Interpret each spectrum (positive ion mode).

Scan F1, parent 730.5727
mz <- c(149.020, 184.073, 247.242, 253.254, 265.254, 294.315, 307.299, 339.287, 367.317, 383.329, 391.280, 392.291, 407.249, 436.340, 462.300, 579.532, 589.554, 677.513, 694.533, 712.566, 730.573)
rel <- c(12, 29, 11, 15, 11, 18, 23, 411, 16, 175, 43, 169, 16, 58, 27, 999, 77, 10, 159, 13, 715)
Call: Tentatively the lipid PE O-36:2 (C41H80NO7P, [M+H]+). tR 471 s.

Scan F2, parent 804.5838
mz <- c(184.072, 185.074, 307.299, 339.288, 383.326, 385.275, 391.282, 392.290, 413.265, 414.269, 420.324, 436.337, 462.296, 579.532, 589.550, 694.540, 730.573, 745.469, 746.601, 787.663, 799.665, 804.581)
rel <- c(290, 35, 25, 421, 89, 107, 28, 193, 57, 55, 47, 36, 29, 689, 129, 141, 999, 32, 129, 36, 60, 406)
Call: Best ion formula, uncertain: C47H83NO7P+. Class: Glycerophospholipids. A better scan would help confirm this. tR 471 s.

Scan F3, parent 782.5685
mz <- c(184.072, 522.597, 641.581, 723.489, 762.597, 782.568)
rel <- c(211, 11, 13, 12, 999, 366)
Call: Best ion formula, uncertain: C44H81NO8P+. Some main peaks are unassigned, so the spectrum may be mixed. tR 473 s.

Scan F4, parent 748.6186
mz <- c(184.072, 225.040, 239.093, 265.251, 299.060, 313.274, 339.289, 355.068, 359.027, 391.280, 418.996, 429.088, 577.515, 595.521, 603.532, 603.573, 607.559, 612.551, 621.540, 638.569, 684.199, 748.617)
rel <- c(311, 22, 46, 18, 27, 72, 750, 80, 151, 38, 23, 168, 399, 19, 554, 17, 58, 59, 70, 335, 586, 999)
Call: Best ion formula, uncertain: C42H87NO7P+. A better scan would help confirm this. tR 484 s.

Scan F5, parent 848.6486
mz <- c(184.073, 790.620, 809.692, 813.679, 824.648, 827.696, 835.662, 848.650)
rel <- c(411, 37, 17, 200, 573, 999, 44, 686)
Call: Best ion formula, uncertain: C50H91NO7P+. tR 485 s.

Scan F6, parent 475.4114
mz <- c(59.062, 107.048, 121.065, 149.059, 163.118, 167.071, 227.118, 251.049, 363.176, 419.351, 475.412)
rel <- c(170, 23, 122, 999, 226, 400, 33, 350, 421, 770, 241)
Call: Neutral losses: C4H8 to 419.351. Fragments: 419.351 C27H47O3+, 149.059 C9H9O2+. [M+H]+ of C31H54O3; a weak lead is octadecyl 3-(3-tert-butyl-4-hydroxyphenyl)propanoate, CCCCCCCCCCCCCCCCCCOC(=O)CCc1ccc(O)c(C(C)(C)C)c1 or something close to it. tR 497 s.
Ranked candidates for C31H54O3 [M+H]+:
octadecyl 3-(3-tert-butyl-4-hydroxyphenyl)propanoate, CCCCCCCCCCCCCCCCCCOC(=O)CCc1ccc(O)c(C(C)(C)C)c1 (0.53)
tetradecyl 3-(3,5-ditert-butyl-4-hydroxyphenyl)propanoate, CCCCCCCCCCCCCCOC(=O)CCc1cc(C(C)(C)C)c(O)c(C(C)(C)C)c1 (0.06)
octadecan-2-yl 3-(3-tert-butyl-4-hydroxyphenyl)propanoate, CCCCCCCCCCCCCCCCC(C)OC(=O)CCc1ccc(O)c(C(C)(C)C)c1 (0.04)
octadecyl 3-(2-tert-butyl-4-hydroxyphenyl)propanoate, CCCCCCCCCCCCCCCCCCOC(=O)CCc1ccc(O)cc1C(C)(C)C (0.04)
none of these (0.33)

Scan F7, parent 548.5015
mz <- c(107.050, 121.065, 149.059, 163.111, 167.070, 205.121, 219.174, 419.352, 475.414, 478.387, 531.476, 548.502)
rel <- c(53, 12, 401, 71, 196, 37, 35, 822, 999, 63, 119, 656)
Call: Neutral losses: NH3 to 531.476. Assigned ions: 531.476 C35H63O3+, 475.414 C31H55O3+, 419.352 C27H47O3+, 167.070 C9H11O3+, 163.111 C11H15O+, 149.059 C9H9O2+. Likely Irganox 1076, CCCCCCCCCCCCCCCCCCOC(=O)CCc1cc(C(C)(C)C)c(O)c(C(C)(C)C)c1 or a close isomer (C35H62O3, [M+NH4]+). tR 501 s.
Ranked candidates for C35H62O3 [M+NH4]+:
Irganox 1076, CCCCCCCCCCCCCCCCCCOC(=O)CCc1cc(C(C)(C)C)c(O)c(C(C)(C)C)c1 (0.77)
octadecyl 3-(2,3-ditert-butyl-4-hydroxyphenyl)propanoate, CCCCCCCCCCCCCCCCCCOC(=O)CCc1ccc(O)c(C(C)(C)C)c1C(C)(C)C (0.03)
none of these (0.20)

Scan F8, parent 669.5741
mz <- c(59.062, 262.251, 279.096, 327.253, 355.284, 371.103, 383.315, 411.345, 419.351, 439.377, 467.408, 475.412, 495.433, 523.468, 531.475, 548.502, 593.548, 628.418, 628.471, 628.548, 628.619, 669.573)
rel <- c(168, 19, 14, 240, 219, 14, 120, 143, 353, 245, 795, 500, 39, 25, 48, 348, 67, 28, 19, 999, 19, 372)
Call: Best ion formula, uncertain: C39H77N2O6+. This ion alone may not settle the call. tR 503 s.

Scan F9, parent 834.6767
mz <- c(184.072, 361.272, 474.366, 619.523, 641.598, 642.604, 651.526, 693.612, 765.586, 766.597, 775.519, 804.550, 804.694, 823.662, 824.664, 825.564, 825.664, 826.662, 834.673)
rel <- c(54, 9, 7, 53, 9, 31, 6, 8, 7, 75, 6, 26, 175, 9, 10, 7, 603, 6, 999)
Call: Ion formula C48H93NNaO8+; adduct and structure open. This ion alone may not settle the call. tR 507 s.

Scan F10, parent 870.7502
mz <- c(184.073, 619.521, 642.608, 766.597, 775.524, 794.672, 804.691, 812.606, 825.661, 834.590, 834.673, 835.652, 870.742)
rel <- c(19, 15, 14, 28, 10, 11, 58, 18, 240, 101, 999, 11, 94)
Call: Best ion formula, uncertain: C55H100NO6+. A better scan would help confirm this. Some main peaks are unassigned, so the spectrum may be mixed. tR 507 s.

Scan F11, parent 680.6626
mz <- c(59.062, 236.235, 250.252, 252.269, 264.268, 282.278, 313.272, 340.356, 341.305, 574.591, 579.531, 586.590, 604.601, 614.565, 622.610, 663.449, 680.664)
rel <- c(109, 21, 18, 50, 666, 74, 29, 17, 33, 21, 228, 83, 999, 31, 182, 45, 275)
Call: Tentative formulas, best first: C42H86N3O3+, score 0.24. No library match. tR 509 s.

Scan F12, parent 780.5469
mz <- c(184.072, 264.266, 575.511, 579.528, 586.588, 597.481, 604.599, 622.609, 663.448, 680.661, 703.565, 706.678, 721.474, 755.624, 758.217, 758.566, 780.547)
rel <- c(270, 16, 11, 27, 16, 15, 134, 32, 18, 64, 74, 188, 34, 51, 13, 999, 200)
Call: Best ion formula, uncertain: C42H80NNaO8P+. This ion alone may not settle the call. Some main peaks are unassigned, so the spectrum may be mixed. tR 510 s.

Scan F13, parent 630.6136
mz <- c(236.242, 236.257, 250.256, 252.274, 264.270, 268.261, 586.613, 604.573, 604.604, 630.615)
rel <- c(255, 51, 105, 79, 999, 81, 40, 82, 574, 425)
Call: Best ion formula, uncertain: C42H80NO2+. A better scan would help confirm this. tR 511 s.

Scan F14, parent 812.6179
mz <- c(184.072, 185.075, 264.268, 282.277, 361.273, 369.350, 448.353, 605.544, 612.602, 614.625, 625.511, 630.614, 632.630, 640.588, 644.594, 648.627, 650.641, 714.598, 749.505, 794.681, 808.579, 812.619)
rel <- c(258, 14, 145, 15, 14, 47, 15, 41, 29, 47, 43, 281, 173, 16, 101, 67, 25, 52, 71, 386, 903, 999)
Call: Best ion formula, uncertain: C46H87NO8P+. A better scan would help confirm this. tR 513 s.

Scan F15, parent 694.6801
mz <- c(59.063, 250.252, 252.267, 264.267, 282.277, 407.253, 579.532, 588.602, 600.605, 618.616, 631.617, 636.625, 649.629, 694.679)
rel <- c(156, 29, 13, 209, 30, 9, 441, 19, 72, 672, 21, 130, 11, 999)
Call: Likely inorganic or metal-containing ion. A better scan would help confirm this. tR 525 s.

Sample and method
Sample origin: Homo sapiens
Study design: Human plasma lipidomics after dietary interventions: a saturated versus monounsaturated fat diet for 4 weeks, or overfeeding for 2 weeks. Runs are mostly individual plasma samples plus reference pooled samples.
Material: plasma
Study: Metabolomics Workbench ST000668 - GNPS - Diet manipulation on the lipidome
